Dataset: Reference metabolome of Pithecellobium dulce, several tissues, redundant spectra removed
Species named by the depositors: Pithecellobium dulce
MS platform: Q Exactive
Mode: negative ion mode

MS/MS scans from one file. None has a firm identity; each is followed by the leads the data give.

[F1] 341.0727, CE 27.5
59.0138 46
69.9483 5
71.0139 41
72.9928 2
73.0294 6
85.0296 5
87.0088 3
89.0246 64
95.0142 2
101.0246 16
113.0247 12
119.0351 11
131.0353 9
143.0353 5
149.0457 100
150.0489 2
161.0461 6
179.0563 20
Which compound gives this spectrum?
Formula candidates: C11H17O12-, score 0.81. If C11H17O12-: fragments: 179.0563 C6H11O6-, 161.0461 C6H9O5-, 149.0457 C5H9O5-, 143.0353 C6H7O4-, 131.0353 C5H7O4-, 119.0351 C4H7O4-, 113.0247 C5H5O3-, 101.0246 C4H5O3-, 89.0246 C3H5O3-, 85.0296 C4H5O2-, 73.0294 C3H5O2-, 71.0139 C3H3O2-, 59.0138 C2H3O2-.

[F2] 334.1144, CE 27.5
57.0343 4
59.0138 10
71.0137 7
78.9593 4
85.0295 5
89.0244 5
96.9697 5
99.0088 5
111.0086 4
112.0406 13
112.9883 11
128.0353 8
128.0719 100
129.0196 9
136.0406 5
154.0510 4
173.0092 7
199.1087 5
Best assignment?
Tentative composition C13H20NO9-.
Assigned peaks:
173.0092 = C6H5O6-
154.0510 = C7H8NO3-
136.0406 = C7H6NO2-
129.0196 = C5H5O4-
128.0719 = C6H10NO2-
128.0353 = C5H6NO3-
112.9883 = C4HO4-
112.0406 = C5H6NO2-
99.0088 = C4H3O3-
89.0244 = C3H5O3-
85.0295 = C4H5O2-
71.0137 = C3H3O2-
59.0138 = C2H3O2-

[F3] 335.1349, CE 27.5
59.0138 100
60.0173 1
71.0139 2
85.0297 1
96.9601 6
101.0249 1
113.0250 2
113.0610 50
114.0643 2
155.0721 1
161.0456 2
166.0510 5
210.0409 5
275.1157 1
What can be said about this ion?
Tentative composition C14H23O9-.
Assigned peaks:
113.0610 = C6H9O2-
59.0138 = C2H3O2-

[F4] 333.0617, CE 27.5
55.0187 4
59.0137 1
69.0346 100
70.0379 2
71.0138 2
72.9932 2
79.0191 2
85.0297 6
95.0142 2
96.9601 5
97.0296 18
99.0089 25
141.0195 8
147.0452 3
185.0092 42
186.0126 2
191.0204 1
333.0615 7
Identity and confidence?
Formula candidates: C16H13O8-, score 0.87. The first would be C16H14O8 as [M-H]-. If C16H13O8-: main product ions: 185.0092 C7H5O6-, 141.0195 C6H5O4-, 99.0089 C4H3O3-, 97.0296 C5H5O2-, 85.0297 C4H5O2-, 69.0346 C4H5O-, 55.0187 C3H3O-.

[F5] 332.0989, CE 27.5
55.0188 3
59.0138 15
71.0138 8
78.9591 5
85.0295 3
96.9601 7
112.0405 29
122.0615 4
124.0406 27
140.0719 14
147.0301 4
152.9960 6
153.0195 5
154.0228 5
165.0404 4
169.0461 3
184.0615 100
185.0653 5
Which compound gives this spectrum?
Likely formula C13H19NO9 ([M-H]-, ion C13H18NO9-).
Assigned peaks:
184.0615 = C8H10NO4-
153.0195 = C7H5O4-
147.0301 = C5H7O5-
140.0719 = C7H10NO2-
124.0406 = C6H6NO2-
112.0405 = C5H6NO2-
71.0138 = C3H3O2-
59.0138 = C2H3O2-

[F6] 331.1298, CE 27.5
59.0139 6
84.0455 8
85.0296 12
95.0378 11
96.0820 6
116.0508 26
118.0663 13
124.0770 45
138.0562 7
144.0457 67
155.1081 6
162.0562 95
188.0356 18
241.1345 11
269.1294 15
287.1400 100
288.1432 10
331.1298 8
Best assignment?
Losses from the precursor: CO2 to 287.1400. Formula candidates: C17H19N2O5-, score 0.80. The first would be C17H20N2O5 as [M-H]-. If C17H19N2O5-: main product ions: 287.1400 C16H19N2O3-, 269.1294 C16H17N2O2-, 241.1345 C15H17N2O-, 188.0356 C10H6NO3-, 162.0562 C9H8NO2-, 155.1081 C9H15O2-, 144.0457 C9H6NO-, 138.0562 C7H8NO2-, 124.0770 C7H10NO-, 118.0663 C8H8N-, 116.0508 C8H6N-, 96.0820 C6H10N-, 85.0296 C4H5O2-, 84.0455 C4H6NO-, 59.0139 C2H3O2-.

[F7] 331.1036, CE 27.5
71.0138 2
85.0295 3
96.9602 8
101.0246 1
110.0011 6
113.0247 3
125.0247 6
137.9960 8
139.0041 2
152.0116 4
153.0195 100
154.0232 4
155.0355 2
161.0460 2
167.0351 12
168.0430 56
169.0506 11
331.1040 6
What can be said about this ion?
Tentatively Koaburaside, COc1cc(OC2OC(CO)C(O)C(O)C2O)cc(OC)c1O or a related isomer (C14H20O9, [M-H]-). Likely class: Organooxygen compounds.
Chance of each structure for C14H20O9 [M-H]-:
Koaburaside, COc1cc(OC2OC(CO)C(O)C(O)C2O)cc(OC)c1O (41%)
Leonuriside A, COc1cc(O)cc(OC)c1OC1OC(CO)C(O)C(O)C1O (7%)
none of these (52%)
Assigned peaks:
331.1040 = C14H19O9- (precursor)
169.0506 = C8H9O4-
168.0430 = C8H8O4-•
167.0351 = C8H7O4-
153.0195 = C7H5O4-
125.0247 = C6H5O3-

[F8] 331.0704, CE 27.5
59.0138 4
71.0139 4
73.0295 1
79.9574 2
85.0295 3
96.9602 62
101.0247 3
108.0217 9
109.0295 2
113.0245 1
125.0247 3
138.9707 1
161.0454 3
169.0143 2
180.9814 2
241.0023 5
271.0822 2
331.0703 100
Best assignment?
Small ions: 71.0139 C3H3O2-, 59.0138 C2H3O2-.
